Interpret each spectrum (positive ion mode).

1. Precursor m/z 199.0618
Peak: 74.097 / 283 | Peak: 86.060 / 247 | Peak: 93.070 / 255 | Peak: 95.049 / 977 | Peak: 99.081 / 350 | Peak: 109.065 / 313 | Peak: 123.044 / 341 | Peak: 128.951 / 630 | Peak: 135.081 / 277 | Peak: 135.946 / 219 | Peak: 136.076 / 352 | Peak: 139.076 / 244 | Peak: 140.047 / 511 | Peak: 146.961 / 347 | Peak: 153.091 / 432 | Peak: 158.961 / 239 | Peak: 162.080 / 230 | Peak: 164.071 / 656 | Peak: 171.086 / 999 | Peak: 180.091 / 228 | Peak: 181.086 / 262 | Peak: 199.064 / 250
By mass alone: 123.044 C7H7O2+, 109.065 C7H9O+, 95.049 C6H7O+, 93.070 C7H9+, 86.060 C4H8NO+. No formula scored well. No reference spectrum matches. Eluted at 1.0 min.

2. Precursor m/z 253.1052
Peak: 57.070 / 18 [C4H9+ (loss of C7H9NaO5)] | Peak: 58.065 / 19 | Peak: 71.086 / 20 [C5H11+ (loss of C6H7NaO5)] | Peak: 87.044 / 281 [C4H7O2+ (loss of C7H11NaO3)] | Peak: 89.060 / 40 [C4H9O2+ (loss of C7H9NaO3)] | Peak: 103.039 / 140 [C4H7O3+ (loss of C7H11NaO2)] | Peak: 104.107 / 34 | Peak: 107.086 / 32 [C8H11+ (loss of C3H7NaO5)] | Peak: 125.096 / 39 [C8H13O+ (loss of C3H5NaO4)] | Peak: 128.107 / 24 | Peak: 131.070 / 32 [C6H11O3+ (loss of C5H7NaO2)] | Peak: 170.058 / 250 [C8H10O4+•] | Peak: 171.062 / 20 | Peak: 171.085 / 79 | Peak: 183.013 / 25 | Peak: 184.098 / 43 | Peak: 188.031 / 26 | Peak: 213.111 / 25 | Peak: 219.978 / 19 | Peak: 231.052 / 26 | Peak: 235.095 / 22 [C11H16NaO4+ (loss of H2O)] | Peak: 253.105 / 999 [precursor]
Best ion formula, uncertain: C11H18NaO5+. Eluted at 1.0 min.

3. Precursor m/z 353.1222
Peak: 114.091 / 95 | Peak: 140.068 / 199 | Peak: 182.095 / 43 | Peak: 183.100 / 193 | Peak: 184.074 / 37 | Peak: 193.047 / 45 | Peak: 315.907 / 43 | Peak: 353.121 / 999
Ion C15H22NaO8+, likely [M+Na]+ of C15H22O8; structure open. Eluted at 1.1 min.

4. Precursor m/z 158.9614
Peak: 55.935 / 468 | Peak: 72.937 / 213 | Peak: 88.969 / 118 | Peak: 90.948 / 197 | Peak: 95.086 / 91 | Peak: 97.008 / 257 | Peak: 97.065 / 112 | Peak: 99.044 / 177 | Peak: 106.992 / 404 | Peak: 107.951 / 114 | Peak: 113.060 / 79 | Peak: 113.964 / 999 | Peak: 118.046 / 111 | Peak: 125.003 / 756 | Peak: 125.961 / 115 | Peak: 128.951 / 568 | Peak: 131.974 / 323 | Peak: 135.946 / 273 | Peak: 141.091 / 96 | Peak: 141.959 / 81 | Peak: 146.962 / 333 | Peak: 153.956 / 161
Likely inorganic or metal-containing ion. Eluted at 1.0 min.

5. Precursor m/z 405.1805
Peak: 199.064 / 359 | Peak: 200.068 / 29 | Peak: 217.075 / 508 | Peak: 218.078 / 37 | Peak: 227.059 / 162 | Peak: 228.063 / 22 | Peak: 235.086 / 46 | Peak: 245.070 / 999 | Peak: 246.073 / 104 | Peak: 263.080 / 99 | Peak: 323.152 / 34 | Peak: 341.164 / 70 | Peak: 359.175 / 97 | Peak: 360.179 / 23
Ranked ion formulas (unconfirmed): C16H29N4O6S+, score 0.18. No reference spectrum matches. Eluted at 1.0 min.

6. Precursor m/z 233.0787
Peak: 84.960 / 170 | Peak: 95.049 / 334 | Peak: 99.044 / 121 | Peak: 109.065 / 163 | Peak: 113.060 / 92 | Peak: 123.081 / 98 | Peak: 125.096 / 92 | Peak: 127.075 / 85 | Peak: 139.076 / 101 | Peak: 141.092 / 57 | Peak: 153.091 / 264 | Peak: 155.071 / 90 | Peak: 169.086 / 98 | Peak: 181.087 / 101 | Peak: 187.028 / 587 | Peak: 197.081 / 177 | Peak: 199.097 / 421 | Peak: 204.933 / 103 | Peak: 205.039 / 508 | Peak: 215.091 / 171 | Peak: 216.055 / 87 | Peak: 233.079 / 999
Best ion formula, uncertain: C11H14NaO4+. This scan alone may not settle the call. Eluted at 1.1 min.

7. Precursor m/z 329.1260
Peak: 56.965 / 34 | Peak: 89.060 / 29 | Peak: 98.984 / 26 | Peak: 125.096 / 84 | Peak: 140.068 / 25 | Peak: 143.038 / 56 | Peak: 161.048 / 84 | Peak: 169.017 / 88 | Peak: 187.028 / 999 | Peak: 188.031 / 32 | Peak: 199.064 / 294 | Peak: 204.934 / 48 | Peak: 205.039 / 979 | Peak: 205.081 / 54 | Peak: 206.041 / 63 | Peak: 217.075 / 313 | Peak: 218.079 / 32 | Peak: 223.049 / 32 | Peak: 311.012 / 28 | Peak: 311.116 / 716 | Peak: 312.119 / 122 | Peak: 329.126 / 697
Losses from the precursor: H2O to 311.116. Ranked ion formulas (unconfirmed): C14H22N2O5P+, score 0.18. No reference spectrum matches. Eluted at 1.0 min.

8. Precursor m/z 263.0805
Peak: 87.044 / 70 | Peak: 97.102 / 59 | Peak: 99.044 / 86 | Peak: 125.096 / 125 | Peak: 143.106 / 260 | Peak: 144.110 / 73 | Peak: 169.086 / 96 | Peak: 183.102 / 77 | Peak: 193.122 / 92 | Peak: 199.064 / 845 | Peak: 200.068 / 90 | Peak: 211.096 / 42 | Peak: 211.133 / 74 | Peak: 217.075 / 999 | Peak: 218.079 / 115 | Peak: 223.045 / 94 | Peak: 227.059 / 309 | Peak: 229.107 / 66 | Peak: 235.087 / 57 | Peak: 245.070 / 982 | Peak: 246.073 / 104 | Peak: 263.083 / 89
Losses from the precursor: H2O to 245.070, 2 H2O to 227.059, CH2O2 to 217.075, CH2O2 + H2O to 199.064. Ranked ion formulas (unconfirmed): C9H21KO4P+, score 0.72; C8H15N4O4S+, score 0.12; C10H16ClN2O4+, score 0.11. If right, neutral C9H21O4P, [M+K]+. Assuming C9H21KO4P+: peaks explained: 245.070 C9H19KO3P+, 235.087 C8H21KO3P+, 125.096 C8H13O+, 97.102 C7H13+. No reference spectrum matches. Eluted at 1.0 min.

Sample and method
Organism or sample type: Homo sapiens
MS platform: Q Exactive
Method: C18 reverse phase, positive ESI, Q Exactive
Time: day 6
Extract: ethanol-water (9:1)
Material: arm skin swab
